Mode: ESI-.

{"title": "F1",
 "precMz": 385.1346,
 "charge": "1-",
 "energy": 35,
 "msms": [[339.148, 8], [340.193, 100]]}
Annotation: Tentative composition C14H25O12-. Another ion of the same compound would help confirm this. Some main peaks are unassigned, so the spectrum may be mixed. Retention time: 24.8 min.

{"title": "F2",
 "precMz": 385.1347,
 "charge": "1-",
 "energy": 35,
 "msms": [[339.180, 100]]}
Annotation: Tentative composition C14H25O12-. Another ion of the same compound would help confirm this. Some main peaks are unassigned, so the spectrum may be mixed. Retention time: 23.8 min.

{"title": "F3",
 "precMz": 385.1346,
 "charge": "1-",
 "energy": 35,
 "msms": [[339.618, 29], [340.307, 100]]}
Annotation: Tentative composition C14H25O12-. Another ion of the same compound would help confirm this. Some main peaks are unassigned, so the spectrum may be mixed. Retention time: 25.1 min.

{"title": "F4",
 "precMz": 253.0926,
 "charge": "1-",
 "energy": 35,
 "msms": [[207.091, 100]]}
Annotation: Tentative composition C9H17O8-. Some main peaks are unassigned, so the spectrum may be mixed. Retention time: 25.5 min.

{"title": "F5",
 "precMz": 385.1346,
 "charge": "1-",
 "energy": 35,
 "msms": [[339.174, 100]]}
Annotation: Tentative composition C14H25O12-. Another ion of the same compound would help confirm this. Some main peaks are unassigned, so the spectrum may be mixed. Retention time: 24.2 min.

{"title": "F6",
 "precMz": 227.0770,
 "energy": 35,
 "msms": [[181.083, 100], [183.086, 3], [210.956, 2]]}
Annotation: The ion is C7H15O8-. Another ion of the same compound would help confirm this. Some main peaks are unassigned, so the spectrum may be mixed. Retention time: 25.6 min.

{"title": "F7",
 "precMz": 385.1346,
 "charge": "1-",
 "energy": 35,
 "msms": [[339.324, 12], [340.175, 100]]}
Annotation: Tentative composition C14H25O12-. Another ion of the same compound would help confirm this. Some main peaks are unassigned, so the spectrum may be mixed. Retention time: 24.7 min.

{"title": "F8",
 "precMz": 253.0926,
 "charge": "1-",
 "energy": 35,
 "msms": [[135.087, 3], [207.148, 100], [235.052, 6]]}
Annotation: Tentative composition C9H17O8-. A better scan would help confirm this. Some main peaks are unassigned, so the spectrum may be mixed. Retention time: 23.7 min.

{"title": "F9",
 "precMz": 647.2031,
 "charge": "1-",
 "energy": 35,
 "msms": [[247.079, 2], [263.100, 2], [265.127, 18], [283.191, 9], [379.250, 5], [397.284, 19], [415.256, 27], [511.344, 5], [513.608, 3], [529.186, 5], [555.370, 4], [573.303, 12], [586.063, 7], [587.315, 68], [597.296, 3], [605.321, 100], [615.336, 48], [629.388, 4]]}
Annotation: Tentative composition C24H39O20-. A better scan would help confirm this. Some main peaks are unassigned, so the spectrum may be mixed. Retention time: 24.7 min.

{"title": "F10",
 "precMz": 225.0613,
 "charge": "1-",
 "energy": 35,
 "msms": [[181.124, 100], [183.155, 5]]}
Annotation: The ion is C7H13O8-. A better scan would help confirm this. Some main peaks are unassigned, so the spectrum may be mixed. Retention time: 24.3 min.

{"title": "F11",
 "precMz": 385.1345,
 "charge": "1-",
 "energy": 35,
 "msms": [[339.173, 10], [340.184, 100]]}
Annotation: Tentative composition C14H25O12-. Another ion of the same compound would help confirm this. Some main peaks are unassigned, so the spectrum may be mixed. Retention time: 23.4 min.

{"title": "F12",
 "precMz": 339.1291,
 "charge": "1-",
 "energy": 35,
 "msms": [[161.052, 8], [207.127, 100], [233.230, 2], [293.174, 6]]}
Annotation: Tentative composition C13H23O10-. A better scan would help confirm this. Some main peaks are unassigned, so the spectrum may be mixed. Retention time: 24.2 min.

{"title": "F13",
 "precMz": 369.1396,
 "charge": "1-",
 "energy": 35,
 "msms": [[113.057, 6], [142.980, 3], [158.984, 5], [161.040, 29], [169.063, 3], [199.021, 3], [207.051, 100, "C7H11O7-"], [232.815, 2], [234.928, 2], [237.026, 54, "C7H9O9-"], [249.261, 3], [271.150, 2], [279.089, 3], [281.119, 3], [292.972, 4], [309.146, 3], [323.111, 19], [352.192, 3]]}
Annotation: Tentative composition C14H25O11-. (p = 0.67). Retention time: 24.0 min.

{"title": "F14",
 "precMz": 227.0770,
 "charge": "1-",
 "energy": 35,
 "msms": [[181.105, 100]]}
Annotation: The ion is C7H15O8-. Another ion of the same compound would help confirm this. Some main peaks are unassigned, so the spectrum may be mixed. Retention time: 23.9 min.

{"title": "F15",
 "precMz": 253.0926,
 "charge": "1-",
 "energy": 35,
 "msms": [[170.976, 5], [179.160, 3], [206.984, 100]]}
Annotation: Tentative composition C9H17O8-. Some main peaks are unassigned, so the spectrum may be mixed. Retention time: 25.1 min.

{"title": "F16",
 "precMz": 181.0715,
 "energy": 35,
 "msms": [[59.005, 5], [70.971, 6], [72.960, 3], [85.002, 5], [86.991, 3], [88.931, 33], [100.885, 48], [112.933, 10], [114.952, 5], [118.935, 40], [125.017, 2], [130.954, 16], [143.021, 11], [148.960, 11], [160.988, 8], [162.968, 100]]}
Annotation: Tentative composition C6H13O6-. Some main peaks are unassigned, so the spectrum may be mixed. Retention time: 24.1 min.

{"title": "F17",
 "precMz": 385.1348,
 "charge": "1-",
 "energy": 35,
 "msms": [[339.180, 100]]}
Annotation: The ion is C14H25O12-. Another ion of the same compound would help confirm this. Some main peaks are unassigned, so the spectrum may be mixed. Retention time: 25.4 min.

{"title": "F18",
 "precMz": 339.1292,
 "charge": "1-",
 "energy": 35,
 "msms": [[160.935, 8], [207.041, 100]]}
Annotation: Tentative composition C13H23O10-. A better scan would help confirm this. Some main peaks are unassigned, so the spectrum may be mixed. Retention time: 25.0 min.

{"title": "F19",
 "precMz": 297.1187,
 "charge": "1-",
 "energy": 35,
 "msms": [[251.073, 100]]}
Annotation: Tentative composition C11H21O9-. A better scan would help confirm this. Some main peaks are unassigned, so the spectrum may be mixed. Retention time: 24.7 min.

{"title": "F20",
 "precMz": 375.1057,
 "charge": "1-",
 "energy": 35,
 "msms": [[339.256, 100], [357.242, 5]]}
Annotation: Tentative composition C13H24ClO10-. Another ion of the same compound would help confirm this. Some main peaks are unassigned, so the spectrum may be mixed. Retention time: 25.0 min.

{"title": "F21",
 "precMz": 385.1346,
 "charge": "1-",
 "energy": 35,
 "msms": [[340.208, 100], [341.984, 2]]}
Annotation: Tentative composition C14H25O12-. Another ion of the same compound would help confirm this. Some main peaks are unassigned, so the spectrum may be mixed. Retention time: 24.3 min.

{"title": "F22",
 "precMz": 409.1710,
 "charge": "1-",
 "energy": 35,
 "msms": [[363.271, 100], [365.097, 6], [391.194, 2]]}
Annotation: Tentative composition C17H29O11-. A better scan would help confirm this. Some main peaks are unassigned, so the spectrum may be mixed. Retention time: 24.6 min.

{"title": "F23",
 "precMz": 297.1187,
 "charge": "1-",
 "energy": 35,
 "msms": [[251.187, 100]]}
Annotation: Tentative composition C11H21O9-. A better scan would help confirm this. Some main peaks are unassigned, so the spectrum may be mixed. Retention time: 24.7 min.

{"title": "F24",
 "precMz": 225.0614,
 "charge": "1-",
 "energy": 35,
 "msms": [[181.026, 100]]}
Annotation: Tentative composition C7H13O8-. A better scan would help confirm this. Some main peaks are unassigned, so the spectrum may be mixed. Retention time: 25.5 min.

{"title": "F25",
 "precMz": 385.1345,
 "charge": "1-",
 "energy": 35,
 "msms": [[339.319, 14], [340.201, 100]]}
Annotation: Tentative composition C14H25O12-. Another ion of the same compound would help confirm this. Some main peaks are unassigned, so the spectrum may be mixed. Retention time: 24.8 min.

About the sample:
Listed for the study as a whole: Petroselinum crispum, blank sample
Acquired on: LTQ-FT (Thermo Fisher Scientific)
This injection: organism: Petroselinum crispum; tissue: shoot; treatment: cultivation shelf grown
Data set: LC-MS analysis of parsley
